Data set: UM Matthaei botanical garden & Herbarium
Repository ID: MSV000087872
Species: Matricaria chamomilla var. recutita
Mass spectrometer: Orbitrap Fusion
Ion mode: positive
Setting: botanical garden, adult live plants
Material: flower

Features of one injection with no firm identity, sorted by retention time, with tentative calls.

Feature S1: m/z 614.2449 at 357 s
85.029 72 C4H5O2+
87.008 15 C3H3O3+
97.029 20 C5H5O2+
105.019 81 C3H5O4+
109.029 24 C6H5O2+
127.039 100 C6H7O3+
145.049 63 C6H9O4+
159.029 11 C6H7O5+
231.050 54 C9H11O7+
249.060 21 C9H13O8+
Result: Ion C28H40NO14+, likely [M+NH4]+ of C28H36O14; structure open. Confidence 0.89.

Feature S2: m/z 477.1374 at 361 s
165.091 7 C10H13O2+
181.807 6
269.065 8
341.823 7
391.137 20 C18H24NaO8+ loss of C3H2O3
422.919 7
432.024 7
433.146 97 C20H26NaO9+ loss of CO2
451.073 7
477.135 100 precursor
Result: Best ion formula, uncertain: C21H26NaO11+. A better scan would help confirm this. Confidence 0.89.

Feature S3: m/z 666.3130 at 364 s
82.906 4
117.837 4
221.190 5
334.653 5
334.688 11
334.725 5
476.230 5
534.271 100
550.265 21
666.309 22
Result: Mass differences fit C5H8O4 to 534.271. Candidate ion formulas, none certain: C33H48NO13+ (score 0.30, explains 51%).

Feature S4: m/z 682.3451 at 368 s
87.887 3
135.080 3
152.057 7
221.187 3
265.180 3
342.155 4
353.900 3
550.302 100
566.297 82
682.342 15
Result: Best ion formula, uncertain: C32H53NNaO13+. This ion alone may not settle the call. Confidence 0.56.

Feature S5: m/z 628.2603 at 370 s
85.029 56 C4H5O2+
97.029 24 C5H5O2+
105.019 97 C3H5O4+
109.029 33 C6H5O2+
127.039 100 C6H7O3+
145.049 57 C6H9O4+
159.029 13 C6H7O5+
213.039 14 C9H9O6+
231.050 47 C9H11O7+
249.060 17 C9H13O8+
Result: Ion C29H42NO14+, likely [M+NH4]+ of C29H38O14; structure open. Confidence 0.86.

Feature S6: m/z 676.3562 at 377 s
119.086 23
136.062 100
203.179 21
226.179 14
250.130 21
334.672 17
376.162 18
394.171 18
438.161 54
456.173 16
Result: Low-mass fragments fit 119.086 C9H11+.

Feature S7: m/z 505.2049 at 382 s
82.895 6
99.041 5 C3H8NaO2+
255.195 6 C15H27O3+
257.152 7 C15H22NaO2+
289.053 8 C9H14NaO9+
334.682 20
334.722 15
370.993 6
461.214 47 C23H34NaO8+ loss of CO2
505.205 100 precursor
Result: Best ion formula, uncertain: C24H34NaO10+. Confidence 0.68.

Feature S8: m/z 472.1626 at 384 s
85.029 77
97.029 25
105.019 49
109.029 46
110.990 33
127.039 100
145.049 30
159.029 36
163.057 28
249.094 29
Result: Candidate ion formulas, none certain: C21H30NO9S+ (score 0.56, explains 92%). Under C21H30NO9S+: fragments: 249.094 C14H17O2S+, 163.057 C10H11S+, 159.029 C6H7O5+, 145.049 C6H9O4+, 127.039 C6H7O3+, 110.990 C5H3OS+, 109.029 C6H5O2+, 105.019 C3H5O4+, 97.029 C5H5O2+, 85.029 C4H5O2+.
